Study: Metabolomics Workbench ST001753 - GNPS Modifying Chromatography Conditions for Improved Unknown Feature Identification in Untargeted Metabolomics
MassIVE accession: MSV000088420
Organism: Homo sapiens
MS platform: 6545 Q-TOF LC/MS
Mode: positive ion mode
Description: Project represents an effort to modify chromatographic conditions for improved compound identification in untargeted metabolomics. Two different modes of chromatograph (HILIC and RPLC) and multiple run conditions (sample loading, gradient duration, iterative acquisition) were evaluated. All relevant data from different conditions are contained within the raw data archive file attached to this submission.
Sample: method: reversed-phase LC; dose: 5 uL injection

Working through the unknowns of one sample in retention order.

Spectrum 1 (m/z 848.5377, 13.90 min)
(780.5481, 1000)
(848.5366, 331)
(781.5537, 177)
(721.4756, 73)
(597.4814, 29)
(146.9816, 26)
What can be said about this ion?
Best ion formula, uncertain: C45H80NNaO10P+. Another ion of the same compound would help confirm this.

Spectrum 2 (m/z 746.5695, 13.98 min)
(184.0730, 1000) "C5H15NO4P+"
(746.5686, 684) "C41H81NO8P+ precursor"
(86.0966, 38)
(185.0739, 20)
Which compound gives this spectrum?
Ion C41H81NO8P+, likely [M+H]+ of C41H80NO8P; structure open. Class: Glycerophospholipids.

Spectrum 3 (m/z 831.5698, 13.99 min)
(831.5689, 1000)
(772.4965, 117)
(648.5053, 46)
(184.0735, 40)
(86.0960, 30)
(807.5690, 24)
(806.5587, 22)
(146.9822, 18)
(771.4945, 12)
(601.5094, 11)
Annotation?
Mass differences fit C3H9N to 772.4965. Low-mass fragments fit 86.0960 C5H12N+. Formula: undetermined. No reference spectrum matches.
